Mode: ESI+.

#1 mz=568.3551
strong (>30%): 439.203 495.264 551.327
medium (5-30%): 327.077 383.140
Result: Likely formula C34H47O4P ([M+NH4]+, ion C34H51NO4P+). Eluted at 5.7 min.
Candidates for C34H47O4P [M+NH4]+, with the chance of each: bis(2,4-ditert-butylphenyl) phenyl phosphate, CC(C)(C)c1ccc(OP(=O)(Oc2ccccc2)Oc2ccc(C(C)(C)C)cc2C(C)(C)C)c(C(C)(C)C)c1, p=0.22; CC(C)(C)c1ccc(OP(=O)(Oc2ccc(C(C)(C)C)cc2)Oc2ccc(C(C)(C)C)cc2C(C)(C)C)cc1 (in silico), p=0.12; none of these, p=0.66
Peak assignments: 327.077 = C18H16O4P+; 383.140 = C22H24O4P+; 439.203 = C26H32O4P+; 495.264 = C30H40O4P+ (C4H11N lost); 551.327 = C34H48O4P+ (NH3 lost)

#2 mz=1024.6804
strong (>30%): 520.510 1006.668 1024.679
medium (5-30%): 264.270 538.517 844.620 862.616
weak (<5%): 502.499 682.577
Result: Tentatively iGb3Cer d18:1/16:0, CCCCCCCCCCCCCC=CC(O)C(COC1OC(CO)C(OC2OC(CO)C(O)C(OC3OC(CO)C(O)C(O)C3O)C2O)C(O)C1O)NC(=O)CCCCCCCCCCCCCCC or a related isomer (C52H97NO18, [M+H]+). Likely class: Sphingolipids. Eluted at 5.7 min.
Candidates for C52H97NO18 [M+H]+, with the chance of each: CCCCCCCCCCCCCC=CC(O)C(COC1OC(CO)C(OC2OC(CO)C(OC3OC(CO)C(O)C(O)C3O)C(O)C2O)C(O)C1O)NC(=O)CCCCCCCCCCCCCCC, p=0.27; iGb3Cer d18:1/16:0, CCCCCCCCCCCCCC=CC(O)C(COC1OC(CO)C(OC2OC(CO)C(O)C(OC3OC(CO)C(O)C(O)C3O)C2O)C(O)C1O)NC(=O)CCCCCCCCCCCCCCC, p=0.07; CCCCCCCCCCCCCC=CC(O)C(COC1OC(COC2OC(COC3OC(CO)C(O)C(O)C3O)C(O)C(O)C2O)C(O)C(O)C1O)NC(=O)CCCCCCCCCCCCCCC, p=0.04; none of these, p=0.62
Peak assignments: 264.270 = C18H34N+; 502.499 = C34H64NO+; 844.620 = C47H88O12+•; 1006.668 = C52H96NO17+ (H2O lost); 1024.679 = C52H98NO18+ precursor

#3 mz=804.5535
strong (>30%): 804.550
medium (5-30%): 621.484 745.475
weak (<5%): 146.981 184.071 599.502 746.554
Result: Likely formula C44H80NO8P ([M+Na]+, ion C44H80NNaO8P+). Eluted at 5.9 min.
Peak assignments: 146.981 = C2H5NaO4P+; 745.475 = C41H71NaO8P+ (C3H9N lost); 804.550 = C44H80NNaO8P+ precursor

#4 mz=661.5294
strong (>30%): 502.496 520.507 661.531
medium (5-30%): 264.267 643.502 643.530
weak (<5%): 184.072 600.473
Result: Likely the lipid PE-Cer 34:1;O2 (C36H73N2O6P, [M+H]+). Eluted at 6.0 min.
Peak assignments: 184.072 = C5H15NO4P+; 264.267 = C18H34N+; 502.496 = C34H64NO+; 520.507 = C34H66NO2+; 600.473 = C34H67NO5P+ (C2H7NO lost); 661.531 = C36H74N2O6P+ precursor

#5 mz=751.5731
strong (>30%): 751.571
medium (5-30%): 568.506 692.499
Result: Lipid SM 36:2;O2 (C41H81N2O6P, [M+Na]+); chains and positions are not fixed. Eluted at 6.0 min.
Peak assignments: 692.499 = C38H72NNaO6P+ (C3H9N lost); 751.571 = C41H81N2NaO6P+ precursor

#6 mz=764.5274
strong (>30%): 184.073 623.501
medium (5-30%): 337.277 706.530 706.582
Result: The ion is C43H75NO8P+. Eluted at 6.0 min.

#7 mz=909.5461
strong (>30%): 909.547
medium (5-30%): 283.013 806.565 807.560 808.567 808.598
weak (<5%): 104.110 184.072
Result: The ion is C47H83NaO13P+. Another ion of the same compound would help confirm this. Eluted at 6.0 min.

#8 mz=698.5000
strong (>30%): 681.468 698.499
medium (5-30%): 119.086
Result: Best ion formula, uncertain: C42H68NO7+. Eluted at 6.1 min.
Candidates for C42H64O7 [M+NH4]+, with the chance of each: CCCCCCCCCCCCCCCCCC(=O)OCC(O)C1OC(c2ccc(C)c(C)c2)OC2COC(c3ccc(C)c(C)c3)OC21, p=0.14; none of these, p=0.86
Peak assignments: 119.086 = C9H11+; 681.468 = C42H65O7+ (NH3 lost); 698.499 = C42H68NO7+ precursor

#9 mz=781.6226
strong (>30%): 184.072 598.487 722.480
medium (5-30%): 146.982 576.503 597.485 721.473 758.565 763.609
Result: The ion is C45H86N2O6P+. Eluted at 6.2 min.

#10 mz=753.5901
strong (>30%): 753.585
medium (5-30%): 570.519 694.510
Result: Likely the lipid SM 36:1;O2 (C41H83N2O6P, [M+Na]+). Eluted at 6.5 min.
Peak assignments: 570.519 = C36H69NNaO2+; 694.510 = C38H74NNaO6P+ (C3H9N lost); 753.585 = C41H83N2NaO6P+ precursor

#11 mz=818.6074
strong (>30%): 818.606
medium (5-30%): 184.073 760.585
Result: Best ion formula, uncertain: C48H85NO7P+. A better scan would help confirm this. Eluted at 6.6 min.

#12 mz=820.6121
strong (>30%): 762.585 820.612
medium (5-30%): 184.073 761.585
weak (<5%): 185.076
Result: Best ion formula, uncertain: C48H85NO7P+. What was isolated is the M+2 isotope of that ion. Eluted at 6.6 min.

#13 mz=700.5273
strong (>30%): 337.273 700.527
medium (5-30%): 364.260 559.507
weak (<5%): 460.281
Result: A weak lead: PE O-34:3, C39H74NO7P, [M+H]+. Eluted at 6.7 min.
Peak assignments: 337.273 = C21H37O3+; 364.260 = C18H39NO4P+; 460.281 = C23H43NO6P+; 559.507 = C37H67O3+; 700.527 = C39H75NO7P+ precursor

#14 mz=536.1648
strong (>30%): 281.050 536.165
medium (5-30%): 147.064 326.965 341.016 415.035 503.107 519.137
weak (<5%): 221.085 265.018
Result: Likely siloxane background ion. Eluted at 6.9 min.

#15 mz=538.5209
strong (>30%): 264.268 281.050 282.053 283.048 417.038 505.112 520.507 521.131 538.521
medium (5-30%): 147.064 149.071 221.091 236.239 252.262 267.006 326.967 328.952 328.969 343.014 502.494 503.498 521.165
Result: The ion is C34H68NO3+. A better scan would help confirm this. Eluted at 6.9 min.

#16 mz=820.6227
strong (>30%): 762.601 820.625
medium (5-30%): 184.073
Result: Best ion formula, uncertain: C48H87NO7P+. A better scan would help confirm this. Eluted at 7.1 min.

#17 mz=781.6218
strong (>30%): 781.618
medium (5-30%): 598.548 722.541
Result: Likely formula C43H87N2O6P ([M+Na]+, ion C43H87N2NaO6P+). Eluted at 7.2 min.
Peak assignments: 722.541 = C40H78NNaO6P+ (C3H9N lost); 781.618 = C43H87N2NaO6P+ precursor

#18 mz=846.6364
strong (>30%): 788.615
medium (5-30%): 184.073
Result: Best ion formula, uncertain: C50H89NO7P+. A better scan would help confirm this. Eluted at 7.2 min.

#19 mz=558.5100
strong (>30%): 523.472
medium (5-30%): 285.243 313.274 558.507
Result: Best ion formula, uncertain: C33H68NO5+. Eluted at 7.4 min.
Peak assignments: 285.243 = C17H33O3+; 313.274 = C19H37O3+; 523.472 = C33H63O4+ (H2O + NH3 lost); 558.507 = C33H68NO5+ precursor

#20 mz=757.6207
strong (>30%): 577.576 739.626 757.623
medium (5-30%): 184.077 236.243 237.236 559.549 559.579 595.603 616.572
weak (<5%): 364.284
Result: Best ion formula, uncertain: C43H86N2O6P+. Eluted at 7.4 min.

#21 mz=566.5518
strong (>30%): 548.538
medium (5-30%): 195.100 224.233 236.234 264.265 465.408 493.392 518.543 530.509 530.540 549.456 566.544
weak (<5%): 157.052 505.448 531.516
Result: Ranked ion formulas (unconfirmed): C36H72NO3+ (28% of fragment height). If right, neutral C36H71NO3, [M+H]+. Losses from the precursor: H2O to 548.538. Eluted at 7.5 min.

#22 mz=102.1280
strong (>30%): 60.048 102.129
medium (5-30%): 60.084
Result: Best ion formula, uncertain: C6H16N+. Eluted at 7.5 min.

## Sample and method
Sample: run type: pooled QC; method: positive mode QTOF
Dataset: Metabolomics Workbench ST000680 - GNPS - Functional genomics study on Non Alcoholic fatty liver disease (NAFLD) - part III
